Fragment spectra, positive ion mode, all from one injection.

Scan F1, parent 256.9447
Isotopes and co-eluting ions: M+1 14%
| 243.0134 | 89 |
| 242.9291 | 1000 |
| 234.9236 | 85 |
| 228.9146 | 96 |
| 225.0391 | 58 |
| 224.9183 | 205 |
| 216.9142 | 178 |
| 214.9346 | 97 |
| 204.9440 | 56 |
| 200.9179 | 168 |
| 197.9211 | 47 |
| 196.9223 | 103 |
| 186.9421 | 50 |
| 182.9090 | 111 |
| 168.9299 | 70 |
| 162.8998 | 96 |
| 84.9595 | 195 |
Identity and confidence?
Likely inorganic or metal-containing ion. Retention 272 s. Collision energy 32.

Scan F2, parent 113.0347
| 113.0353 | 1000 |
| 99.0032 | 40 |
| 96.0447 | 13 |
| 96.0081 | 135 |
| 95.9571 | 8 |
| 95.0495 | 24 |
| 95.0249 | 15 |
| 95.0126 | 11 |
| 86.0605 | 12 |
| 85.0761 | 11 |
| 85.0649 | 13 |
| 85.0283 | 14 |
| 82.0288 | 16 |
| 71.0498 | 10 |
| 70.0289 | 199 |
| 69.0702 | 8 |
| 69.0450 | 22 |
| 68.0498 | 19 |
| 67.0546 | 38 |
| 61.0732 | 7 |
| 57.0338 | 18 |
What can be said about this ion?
[M+H]+ of C4H4N2O2; best candidate, uncertain: Uracil, O=c1cc[nH]c(=O)[nH]1. The spectrum may be mixed. Retention 273 s. Collision energy 32.
Peaks:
m/z 57.0338 C3H5O+ loss of CN2O
m/z 69.0450 C3H5N2+ loss of CO2
m/z 70.0289 C3H4NO+ loss of HNCO
m/z 95.0249 C4H3N2O+ loss of H2O
m/z 96.0081 C4H2NO2+ loss of NH3
m/z 113.0353 precursor
Candidates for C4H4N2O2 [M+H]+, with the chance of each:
Uracil, O=c1cc[nH]c(=O)[nH]1 0.66
not listed 0.34

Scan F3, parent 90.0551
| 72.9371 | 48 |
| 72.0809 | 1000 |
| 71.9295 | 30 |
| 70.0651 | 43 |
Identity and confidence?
Ion formula probably C3H8NO2+. Much of the strong signal is not assigned to this ion. The spectrum may be mixed. Retention 272 s. Collision energy 32.

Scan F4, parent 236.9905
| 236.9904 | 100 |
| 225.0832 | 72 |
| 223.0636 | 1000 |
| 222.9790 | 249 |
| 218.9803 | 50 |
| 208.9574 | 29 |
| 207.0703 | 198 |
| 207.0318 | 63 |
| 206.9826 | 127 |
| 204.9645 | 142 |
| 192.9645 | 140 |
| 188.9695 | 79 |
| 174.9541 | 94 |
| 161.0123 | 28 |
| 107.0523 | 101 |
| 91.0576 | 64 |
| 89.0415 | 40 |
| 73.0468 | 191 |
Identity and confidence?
Likely siloxane background ion. The spectrum may be mixed. Retention 272 s. Collision energy 32.

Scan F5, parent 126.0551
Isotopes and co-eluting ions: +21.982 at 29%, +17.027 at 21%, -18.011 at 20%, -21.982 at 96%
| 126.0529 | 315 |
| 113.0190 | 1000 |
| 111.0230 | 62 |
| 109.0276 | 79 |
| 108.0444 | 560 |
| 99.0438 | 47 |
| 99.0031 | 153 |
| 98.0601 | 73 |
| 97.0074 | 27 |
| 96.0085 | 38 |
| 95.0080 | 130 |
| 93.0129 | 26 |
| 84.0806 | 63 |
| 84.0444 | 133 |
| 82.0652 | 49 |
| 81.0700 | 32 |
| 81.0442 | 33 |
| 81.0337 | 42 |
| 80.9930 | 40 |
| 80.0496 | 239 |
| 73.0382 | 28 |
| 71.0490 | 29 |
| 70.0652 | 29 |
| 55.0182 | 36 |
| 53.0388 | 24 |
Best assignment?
Ion formula C6H8NO2+; adduct and structure open. Much of the strong signal is not assigned to this ion. Retention 271 s. Collision energy 32.

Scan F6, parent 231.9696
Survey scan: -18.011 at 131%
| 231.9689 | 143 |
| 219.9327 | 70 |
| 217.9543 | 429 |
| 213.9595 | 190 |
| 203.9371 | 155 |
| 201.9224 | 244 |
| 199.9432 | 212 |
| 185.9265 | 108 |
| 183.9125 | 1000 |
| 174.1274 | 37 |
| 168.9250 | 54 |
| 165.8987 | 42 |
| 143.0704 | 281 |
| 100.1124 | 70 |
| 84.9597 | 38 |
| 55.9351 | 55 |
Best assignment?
Likely inorganic or metal-containing ion. Retention 273 s. Collision energy 32.

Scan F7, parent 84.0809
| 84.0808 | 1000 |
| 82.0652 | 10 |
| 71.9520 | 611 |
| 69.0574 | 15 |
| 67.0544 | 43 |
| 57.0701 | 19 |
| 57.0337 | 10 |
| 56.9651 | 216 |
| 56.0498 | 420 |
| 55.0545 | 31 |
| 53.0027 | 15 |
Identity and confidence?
Ion formula C5H10N+; adduct and structure open. The spectrum may be mixed. Retention 272 s. Collision energy 32.

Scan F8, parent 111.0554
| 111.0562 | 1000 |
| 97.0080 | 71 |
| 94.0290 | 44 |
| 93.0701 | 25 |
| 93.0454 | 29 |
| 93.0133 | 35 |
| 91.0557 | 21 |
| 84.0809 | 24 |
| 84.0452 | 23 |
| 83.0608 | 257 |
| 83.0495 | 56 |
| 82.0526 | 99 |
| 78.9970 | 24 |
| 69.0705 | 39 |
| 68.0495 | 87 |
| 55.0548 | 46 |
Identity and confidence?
Ion C5H7N2O+, likely [M+H]+ of C5H6N2O; structure open. The spectrum may be mixed. Retention 272 s. Collision energy 32.
Peaks:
m/z 55.0548 C4H7+ loss of CN2O
m/z 68.0495 C4H6N+ loss of HNCO
m/z 83.0608 C4H7N2+ loss of CO
m/z 84.0452 C4H6NO+ loss of HCN
m/z 93.0454 C5H5N2+ loss of H2O
m/z 94.0290 C5H4NO+ loss of NH3
m/z 111.0562 precursor
Candidates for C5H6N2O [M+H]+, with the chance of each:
Imidazole-4-acetaldehyde, O=CCc1c[nH]cn1 0.25
not listed 0.75

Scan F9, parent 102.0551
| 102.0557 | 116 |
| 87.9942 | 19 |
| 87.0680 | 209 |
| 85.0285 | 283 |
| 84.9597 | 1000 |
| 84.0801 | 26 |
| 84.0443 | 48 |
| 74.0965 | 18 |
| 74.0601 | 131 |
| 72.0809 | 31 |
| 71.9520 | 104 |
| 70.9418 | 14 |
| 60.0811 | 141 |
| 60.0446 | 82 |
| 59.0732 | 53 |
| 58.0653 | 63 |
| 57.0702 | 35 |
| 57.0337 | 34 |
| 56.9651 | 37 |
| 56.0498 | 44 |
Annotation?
Ion C4H8NO2+, likely [M+H]+ of C4H7NO2; structure open. The spectrum may be mixed. Retention 272 s. Collision energy 32.

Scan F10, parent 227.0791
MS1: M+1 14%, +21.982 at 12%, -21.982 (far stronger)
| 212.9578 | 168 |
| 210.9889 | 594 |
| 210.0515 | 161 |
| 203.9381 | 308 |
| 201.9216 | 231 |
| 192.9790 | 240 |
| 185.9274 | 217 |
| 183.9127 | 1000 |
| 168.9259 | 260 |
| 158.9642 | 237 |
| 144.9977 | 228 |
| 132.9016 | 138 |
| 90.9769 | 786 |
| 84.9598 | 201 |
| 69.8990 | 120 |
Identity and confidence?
Ion formula C11H12N2NaO2+; adduct and structure open. A better scan would help confirm this. Much of the strong signal is not assigned to this ion. Retention 271 s. Collision energy 32.

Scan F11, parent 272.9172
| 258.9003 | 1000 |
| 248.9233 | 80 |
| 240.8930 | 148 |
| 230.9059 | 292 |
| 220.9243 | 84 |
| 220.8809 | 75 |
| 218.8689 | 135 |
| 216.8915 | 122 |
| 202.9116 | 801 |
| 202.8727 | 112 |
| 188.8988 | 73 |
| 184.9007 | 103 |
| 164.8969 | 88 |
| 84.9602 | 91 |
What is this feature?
Likely inorganic or metal-containing ion. Retention 272 s. Collision energy 32.

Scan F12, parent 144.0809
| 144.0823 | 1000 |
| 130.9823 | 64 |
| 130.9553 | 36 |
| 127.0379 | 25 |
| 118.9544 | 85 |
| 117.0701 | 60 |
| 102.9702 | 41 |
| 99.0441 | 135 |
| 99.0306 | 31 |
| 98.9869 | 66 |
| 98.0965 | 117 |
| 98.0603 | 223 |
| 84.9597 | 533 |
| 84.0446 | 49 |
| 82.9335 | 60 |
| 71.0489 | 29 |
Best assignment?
Ion formula C10H10N+; adduct and structure open. A better scan would help confirm this. The spectrum may be mixed. Retention 271 s. Collision energy 32.

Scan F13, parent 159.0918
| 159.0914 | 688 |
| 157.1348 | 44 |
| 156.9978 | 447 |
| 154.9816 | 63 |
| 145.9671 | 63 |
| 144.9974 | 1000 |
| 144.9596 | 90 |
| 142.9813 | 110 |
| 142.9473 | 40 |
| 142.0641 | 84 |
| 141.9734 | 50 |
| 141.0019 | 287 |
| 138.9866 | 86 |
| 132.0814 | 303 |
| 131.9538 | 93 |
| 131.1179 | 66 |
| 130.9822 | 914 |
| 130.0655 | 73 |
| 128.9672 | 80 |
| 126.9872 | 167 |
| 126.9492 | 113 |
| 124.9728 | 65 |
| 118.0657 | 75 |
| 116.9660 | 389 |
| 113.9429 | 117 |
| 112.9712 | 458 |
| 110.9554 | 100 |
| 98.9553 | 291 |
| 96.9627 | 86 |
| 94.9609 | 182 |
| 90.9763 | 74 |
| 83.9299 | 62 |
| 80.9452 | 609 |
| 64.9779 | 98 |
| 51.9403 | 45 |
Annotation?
Ion formula C10H11N2+; adduct and structure open. A better scan would help confirm this. The spectrum may be mixed. Retention 272 s. Collision energy 32.

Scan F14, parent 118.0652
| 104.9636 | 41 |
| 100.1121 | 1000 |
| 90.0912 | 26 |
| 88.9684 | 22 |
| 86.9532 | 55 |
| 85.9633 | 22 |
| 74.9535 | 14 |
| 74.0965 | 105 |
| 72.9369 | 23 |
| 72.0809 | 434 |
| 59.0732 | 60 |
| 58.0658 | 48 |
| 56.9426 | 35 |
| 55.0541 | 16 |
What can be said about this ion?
Ion formula C8H8N+; adduct and structure open. The spectrum may be mixed. Retention 271 s. Collision energy 32.

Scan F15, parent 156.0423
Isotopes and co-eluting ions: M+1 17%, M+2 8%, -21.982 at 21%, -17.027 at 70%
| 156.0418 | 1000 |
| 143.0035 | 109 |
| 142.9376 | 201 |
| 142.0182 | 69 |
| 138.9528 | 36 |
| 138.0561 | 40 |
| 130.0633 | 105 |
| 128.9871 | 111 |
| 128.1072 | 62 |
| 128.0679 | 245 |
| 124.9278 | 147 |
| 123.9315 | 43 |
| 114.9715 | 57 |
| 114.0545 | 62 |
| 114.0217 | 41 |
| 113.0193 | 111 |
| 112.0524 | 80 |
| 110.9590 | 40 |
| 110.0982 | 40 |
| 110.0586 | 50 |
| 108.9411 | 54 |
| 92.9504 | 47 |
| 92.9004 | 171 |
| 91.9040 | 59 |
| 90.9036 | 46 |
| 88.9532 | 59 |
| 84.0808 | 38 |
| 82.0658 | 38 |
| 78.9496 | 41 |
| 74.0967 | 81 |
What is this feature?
Neutral losses: CO2 to 112.0524. Formula: undetermined. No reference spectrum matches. Retention 272 s. Collision energy 32.

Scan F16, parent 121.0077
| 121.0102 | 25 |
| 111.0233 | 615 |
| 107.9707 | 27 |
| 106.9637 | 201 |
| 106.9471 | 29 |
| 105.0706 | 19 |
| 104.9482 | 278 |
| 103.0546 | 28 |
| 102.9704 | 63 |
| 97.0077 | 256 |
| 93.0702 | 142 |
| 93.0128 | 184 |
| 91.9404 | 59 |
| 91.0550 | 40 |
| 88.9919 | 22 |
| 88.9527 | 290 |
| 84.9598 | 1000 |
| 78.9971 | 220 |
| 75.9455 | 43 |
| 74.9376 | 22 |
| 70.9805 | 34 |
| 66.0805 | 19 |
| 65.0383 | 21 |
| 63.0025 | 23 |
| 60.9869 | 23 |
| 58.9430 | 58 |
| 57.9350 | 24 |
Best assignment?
Likely inorganic or metal-containing ion. The spectrum may be mixed. Retention 271 s. Collision energy 32.

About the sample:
Organism or sample type: Homo sapiens
MS platform: Thermo Q Exactive HF-X Orbitrap
Material: NIST SRM 1950 blood plasma
Run type: standard
Sample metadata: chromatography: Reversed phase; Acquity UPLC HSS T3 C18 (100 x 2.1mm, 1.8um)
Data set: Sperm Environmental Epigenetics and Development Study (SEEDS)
